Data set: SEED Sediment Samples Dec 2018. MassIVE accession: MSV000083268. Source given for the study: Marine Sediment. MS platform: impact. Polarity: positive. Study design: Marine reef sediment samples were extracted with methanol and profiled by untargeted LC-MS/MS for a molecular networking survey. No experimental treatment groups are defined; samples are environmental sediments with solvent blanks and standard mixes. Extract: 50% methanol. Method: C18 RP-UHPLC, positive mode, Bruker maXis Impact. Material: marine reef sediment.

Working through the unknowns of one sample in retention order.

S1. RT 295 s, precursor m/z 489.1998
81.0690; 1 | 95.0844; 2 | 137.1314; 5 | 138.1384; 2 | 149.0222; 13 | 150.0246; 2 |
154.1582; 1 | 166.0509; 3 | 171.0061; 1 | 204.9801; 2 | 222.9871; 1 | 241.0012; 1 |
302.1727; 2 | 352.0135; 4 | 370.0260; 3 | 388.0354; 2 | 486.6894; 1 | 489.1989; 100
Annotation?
C26H30N2NaO6+; most likely C26H30N2O6 as [M+Na]+. No structure assigned. This ion alone may not settle the call.
Peak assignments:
- 489.1989: precursor
- 302.1727: C16H25NNaO3+ loss of C10H5NO3
- 154.1582: C10H20N+
- 149.0222: C8H5O3+
- 137.1314: C10H17+
- 95.0844: C7H11+
- 81.0690: C6H9+

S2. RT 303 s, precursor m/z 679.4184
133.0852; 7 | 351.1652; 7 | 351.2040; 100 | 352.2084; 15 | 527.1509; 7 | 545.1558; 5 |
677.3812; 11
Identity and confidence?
Ion formula probably C40H56N4NaO4+.
Peak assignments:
- 351.2040: C20H28N2NaO2+

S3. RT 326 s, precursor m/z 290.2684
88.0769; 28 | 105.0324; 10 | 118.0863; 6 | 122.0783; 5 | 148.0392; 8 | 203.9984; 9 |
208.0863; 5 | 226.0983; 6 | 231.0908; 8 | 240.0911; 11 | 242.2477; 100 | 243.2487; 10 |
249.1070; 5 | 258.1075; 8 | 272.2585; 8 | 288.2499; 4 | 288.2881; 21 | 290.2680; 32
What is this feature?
C16H36NO3+; most likely C16H35NO3 as [M+H]+. No structure assigned. A better scan would help confirm this.
Possible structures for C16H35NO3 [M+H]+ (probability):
- N,N-bis(2-hydroxyethyl)dodecan-1-amine oxide, CCCCCCCCCCCC[N+]([O-])(CCO)CCO, p=0.42
- something else, p=0.58
Peak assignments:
- 290.2680: precursor
- 272.2585: C16H34NO2+ loss of H2O
- 242.2477: C15H32NO+ loss of CH4O2
- 118.0863: C5H12NO2+ loss of C11H24O

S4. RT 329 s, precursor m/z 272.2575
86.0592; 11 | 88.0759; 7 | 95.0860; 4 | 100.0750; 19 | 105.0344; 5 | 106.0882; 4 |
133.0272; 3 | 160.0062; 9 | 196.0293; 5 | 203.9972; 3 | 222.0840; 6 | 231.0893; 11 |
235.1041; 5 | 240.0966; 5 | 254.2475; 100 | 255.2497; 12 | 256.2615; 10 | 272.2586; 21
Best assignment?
Ion formula probably C16H34NO2+. A better scan would help confirm this.
Peak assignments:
- 272.2586: precursor
- 254.2475: C16H32NO+ loss of H2O
- 100.0750: C5H10NO+ loss of C11H24O
- 88.0759: C4H10NO+ loss of C12H24O
- 86.0592: C4H8NO+ loss of C12H26O

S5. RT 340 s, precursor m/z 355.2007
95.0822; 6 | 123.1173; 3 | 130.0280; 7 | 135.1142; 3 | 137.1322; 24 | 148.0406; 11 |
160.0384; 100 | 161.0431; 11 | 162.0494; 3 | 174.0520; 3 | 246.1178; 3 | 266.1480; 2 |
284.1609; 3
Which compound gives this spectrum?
Ion formula probably C21H27N2O3+. A better scan would help confirm this.
Peak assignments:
- 160.0384: C9H6NO2+ loss of C12H21NO
- 137.1322: C10H17+

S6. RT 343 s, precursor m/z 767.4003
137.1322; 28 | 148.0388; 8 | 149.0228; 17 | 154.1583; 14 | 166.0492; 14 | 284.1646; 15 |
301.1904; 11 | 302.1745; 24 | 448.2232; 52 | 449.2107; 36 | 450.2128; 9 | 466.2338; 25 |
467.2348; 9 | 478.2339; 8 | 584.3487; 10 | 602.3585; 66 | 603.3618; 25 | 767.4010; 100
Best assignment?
C44H55N4O8+; most likely C44H54N4O8 as [M+H]+. No structure assigned.
Peak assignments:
- 767.4010: precursor
- 449.2107: C31H29O3+
- 302.1745: C18H24NO3+
- 301.1904: C18H25N2O2+
- 284.1646: C18H22NO2+
- 166.0492: C8H8NO3+
- 154.1583: C10H20N+
- 149.0228: C8H5O3+
- 148.0388: C8H6NO2+
- 137.1322: C10H17+

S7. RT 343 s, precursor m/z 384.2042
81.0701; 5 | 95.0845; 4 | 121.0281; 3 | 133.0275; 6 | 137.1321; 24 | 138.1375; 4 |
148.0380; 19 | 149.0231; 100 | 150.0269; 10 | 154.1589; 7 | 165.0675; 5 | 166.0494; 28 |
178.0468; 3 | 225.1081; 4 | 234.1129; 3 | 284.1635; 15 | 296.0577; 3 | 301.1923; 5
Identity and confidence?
Small ions: 154.1589 C10H20N+, 137.1321 C10H17+.

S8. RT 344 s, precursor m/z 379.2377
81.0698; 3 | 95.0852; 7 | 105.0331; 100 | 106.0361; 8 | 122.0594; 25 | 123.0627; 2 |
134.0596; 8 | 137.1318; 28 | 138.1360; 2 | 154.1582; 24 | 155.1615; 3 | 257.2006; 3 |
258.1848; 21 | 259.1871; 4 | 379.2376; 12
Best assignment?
[M+H]+ of C24H30N2O2; best candidate, uncertain: N-[(5-benzamido-1,3,3-trimethylcyclohexyl)methyl]benzamide, CC1(C)CC(NC(=O)c2ccccc2)CC(C)(CNC(=O)c2ccccc2)C1. Likely class: Benzene and substituted derivatives.
Possible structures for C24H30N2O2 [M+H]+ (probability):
- N-[(5-benzamido-1,3,3-trimethylcyclohexyl)methyl]benzamide, CC1(C)CC(NC(=O)c2ccccc2)CC(C)(CNC(=O)c2ccccc2)C1, p=0.65
- N-[4-(2-benzamidopropan-2-yl)-1-methylcyclohexyl]benzamide, CC1(NC(=O)c2ccccc2)CCC(C(C)(C)NC(=O)c2ccccc2)CC1, p=0.04
- something else, p=0.31
Peak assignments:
- 379.2376: precursor
- 258.1848: C17H24NO+ loss of C7H7NO
- 154.1582: C10H20N+
- 137.1318: C10H17+
- 134.0596: C8H8NO+
- 122.0594: C7H8NO+
- 105.0331: C7H5O+
- 95.0852: C7H11+

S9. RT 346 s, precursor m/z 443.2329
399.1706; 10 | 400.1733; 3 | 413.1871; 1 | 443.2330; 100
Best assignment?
The ion is C28H31N2O3+.

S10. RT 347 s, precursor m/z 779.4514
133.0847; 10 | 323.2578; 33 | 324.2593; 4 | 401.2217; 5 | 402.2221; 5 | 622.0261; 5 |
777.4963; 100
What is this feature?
The ion is C48H60N4NaO4+. This ion alone may not settle the call. Much of the strong signal is not assigned to this ion.

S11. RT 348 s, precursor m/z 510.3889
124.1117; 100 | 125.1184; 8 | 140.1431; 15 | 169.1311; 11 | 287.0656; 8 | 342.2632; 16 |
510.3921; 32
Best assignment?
Small ions: 140.1431 C9H18N+, 124.1117 C8H14N+.

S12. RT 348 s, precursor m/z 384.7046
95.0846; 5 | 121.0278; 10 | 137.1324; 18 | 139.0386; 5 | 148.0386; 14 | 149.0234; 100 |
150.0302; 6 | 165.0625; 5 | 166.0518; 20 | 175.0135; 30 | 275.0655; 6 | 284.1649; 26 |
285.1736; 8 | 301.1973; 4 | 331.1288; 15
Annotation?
Small ions: 137.1324 C10H17+, 95.0846 C7H11+.

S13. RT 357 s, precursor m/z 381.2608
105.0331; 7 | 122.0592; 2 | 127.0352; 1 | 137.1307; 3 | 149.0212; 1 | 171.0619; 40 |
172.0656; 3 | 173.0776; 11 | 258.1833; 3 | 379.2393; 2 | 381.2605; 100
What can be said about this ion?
Ion formula probably C20H38NaO5+.
Peak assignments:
- 381.2605: precursor
- 173.0776: C6H14NaO4+
- 171.0619: C6H12NaO4+
- 105.0331: C7H5O+

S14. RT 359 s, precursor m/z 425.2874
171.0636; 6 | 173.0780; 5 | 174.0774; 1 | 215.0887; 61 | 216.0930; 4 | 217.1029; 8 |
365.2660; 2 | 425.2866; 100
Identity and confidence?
C22H42NaO6+; most likely C22H42O6 as [M+Na]+. No structure assigned.
Peak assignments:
- 425.2866: precursor
- 215.0887: C8H16NaO5+
- 173.0780: C6H14NaO4+

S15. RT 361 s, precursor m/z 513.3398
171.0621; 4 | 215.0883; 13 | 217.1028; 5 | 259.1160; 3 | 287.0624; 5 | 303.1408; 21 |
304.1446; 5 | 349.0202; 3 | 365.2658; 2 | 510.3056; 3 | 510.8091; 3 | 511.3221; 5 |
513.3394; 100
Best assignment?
C26H50NaO8+; most likely C26H50O8 as [M+Na]+. No structure assigned.
Peak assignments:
- 513.3394: precursor
- 365.2658: C20H38NaO4+ loss of C6H12O4
- 303.1408: C12H24NaO7+
- 259.1160: C12H19O6+
- 215.0883: C8H16NaO5+
- 171.0621: C6H12NaO4+

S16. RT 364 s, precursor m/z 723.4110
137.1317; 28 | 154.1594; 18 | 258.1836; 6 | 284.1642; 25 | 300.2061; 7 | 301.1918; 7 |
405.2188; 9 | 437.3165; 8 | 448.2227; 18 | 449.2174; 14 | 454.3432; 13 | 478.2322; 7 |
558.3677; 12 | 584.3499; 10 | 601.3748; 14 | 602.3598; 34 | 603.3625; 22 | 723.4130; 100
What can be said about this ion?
C43H55N4O6+; most likely C43H54N4O6 as [M+H]+. No structure assigned.
Peak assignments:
- 723.4130: precursor
- 603.3625: C36H49N3O5+•
- 602.3598: C41H48NO3+ loss of C2H7N3O3
- 584.3499: C41H46NO2+ loss of C2H9N3O4
- 558.3677: C35H48N3O3+ loss of C8H7NO3
- 478.2322: C27H32N3O5+
- 454.3432: C30H46O3+•
- 449.2174: C25H29N4O4+
- 448.2227: C26H30N3O4+
- 437.3165: C28H41N2O2+
- 300.2061: C18H26N3O+
- 284.1642: C18H22NO2+
- 258.1836: C17H24NO+
- 154.1594: C10H20N+
- 137.1317: C10H17+

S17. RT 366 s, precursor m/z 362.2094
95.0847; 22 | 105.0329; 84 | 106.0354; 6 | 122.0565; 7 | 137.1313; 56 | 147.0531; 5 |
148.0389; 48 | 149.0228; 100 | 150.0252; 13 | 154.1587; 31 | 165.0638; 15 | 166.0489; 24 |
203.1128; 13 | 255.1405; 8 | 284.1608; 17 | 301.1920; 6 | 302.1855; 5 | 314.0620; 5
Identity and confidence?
Neutral losses: C6H6 to 284.1608. Small ions: 154.1587 C10H20N+, 95.0847 C7H11+.

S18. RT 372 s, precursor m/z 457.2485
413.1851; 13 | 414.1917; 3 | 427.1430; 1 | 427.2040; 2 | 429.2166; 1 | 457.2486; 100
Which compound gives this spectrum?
The ion is C29H33N2O3+.
Possible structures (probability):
- CCN(CC)c1ccc2c(-c3ccccc3C(=O)OC)c3ccc(=[N+](CC)CC)cc-3oc2c1 as [M]+, p=0.26
- CCN(CC)c1ccc2c(c1)Oc1cc(N(CC)CC)ccc1C21OC(=O)c2cc(C)ccc21 as [M+H]+, p=0.04
- something else, p=0.70
Peak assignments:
- 457.2486: precursor
- 429.2166: C27H29N2O3+ loss of C2H4
- 414.1917: C26H26N2O3+•
- 413.1851: C26H25N2O3+ loss of C3H8

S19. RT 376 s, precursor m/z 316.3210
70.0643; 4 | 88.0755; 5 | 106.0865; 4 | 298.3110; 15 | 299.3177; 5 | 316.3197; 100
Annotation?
The ion is C19H42NO2+.

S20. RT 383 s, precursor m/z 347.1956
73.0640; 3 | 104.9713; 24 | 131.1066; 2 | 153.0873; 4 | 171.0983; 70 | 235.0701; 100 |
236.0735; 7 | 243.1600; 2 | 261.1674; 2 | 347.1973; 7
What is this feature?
Ion formula probably C15H33NaO5P+.
Peak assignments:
- 347.1973: precursor
- 235.0701: C7H17NaO5P+ loss of C8H16
- 153.0873: C7H14NaO2+ loss of C8H19O3P
- 104.9713: H3NaO3P+

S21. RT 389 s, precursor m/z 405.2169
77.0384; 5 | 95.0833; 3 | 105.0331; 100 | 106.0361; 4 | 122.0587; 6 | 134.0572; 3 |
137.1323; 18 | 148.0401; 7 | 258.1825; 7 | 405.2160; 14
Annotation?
C25H29N2O3+; most likely C25H28N2O3 as [M+H]+. No structure assigned.
Peak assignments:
- 405.2160: precursor
- 137.1323: C10H17+
- 122.0587: C7H8NO+
- 105.0331: C7H5O+
- 77.0384: C6H5+

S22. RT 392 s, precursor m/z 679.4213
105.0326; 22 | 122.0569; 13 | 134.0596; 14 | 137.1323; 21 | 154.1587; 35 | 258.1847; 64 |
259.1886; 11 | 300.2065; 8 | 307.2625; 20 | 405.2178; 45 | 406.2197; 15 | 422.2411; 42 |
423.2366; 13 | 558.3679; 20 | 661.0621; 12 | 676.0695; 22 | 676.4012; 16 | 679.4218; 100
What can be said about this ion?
C42H55N4O4+; most likely C42H54N4O4 as [M+H]+. No structure assigned. A better scan would help confirm this.
Peak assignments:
- 679.4218: precursor
- 558.3679: C35H48N3O3+ loss of C7H7NO
- 423.2366: C24H31N4O3+
- 422.2411: C25H32N3O3+
- 405.2178: C28H27N3+•
- 307.2625: C20H35O2+
- 300.2065: C18H26N3O+
- 258.1847: C17H24NO+
- 154.1587: C10H20N+
- 137.1323: C10H17+
- 134.0596: C8H8NO+
- 105.0326: C7H5O+

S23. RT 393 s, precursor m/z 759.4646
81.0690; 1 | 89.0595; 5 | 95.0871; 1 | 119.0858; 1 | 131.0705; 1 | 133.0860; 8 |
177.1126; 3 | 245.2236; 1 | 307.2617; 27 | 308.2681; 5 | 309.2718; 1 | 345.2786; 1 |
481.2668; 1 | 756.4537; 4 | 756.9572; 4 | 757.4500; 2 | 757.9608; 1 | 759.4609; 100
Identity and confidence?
Small ions: 89.0595 C4H9O2+. Possible markers: 89.0595 (polyethylene glycol unit).

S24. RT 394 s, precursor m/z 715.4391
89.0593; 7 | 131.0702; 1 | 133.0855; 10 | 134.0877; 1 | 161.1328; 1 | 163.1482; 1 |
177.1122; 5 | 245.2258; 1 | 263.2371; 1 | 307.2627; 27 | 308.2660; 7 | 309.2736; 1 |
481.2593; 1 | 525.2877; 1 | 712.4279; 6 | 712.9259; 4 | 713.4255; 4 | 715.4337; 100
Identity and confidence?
Small ions: 89.0593 C4H9O2+. Possible markers: 89.0593 (polyethylene glycol unit).

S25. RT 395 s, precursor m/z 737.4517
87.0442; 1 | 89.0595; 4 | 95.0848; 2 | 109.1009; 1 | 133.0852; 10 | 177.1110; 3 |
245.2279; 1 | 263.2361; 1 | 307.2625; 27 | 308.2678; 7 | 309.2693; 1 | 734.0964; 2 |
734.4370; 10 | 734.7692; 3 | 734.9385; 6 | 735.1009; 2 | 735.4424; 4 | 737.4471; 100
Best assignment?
Small ions: 95.0848 C7H11+, 89.0595 C4H9O2+. Possible markers: 89.0595 (polyethylene glycol unit).
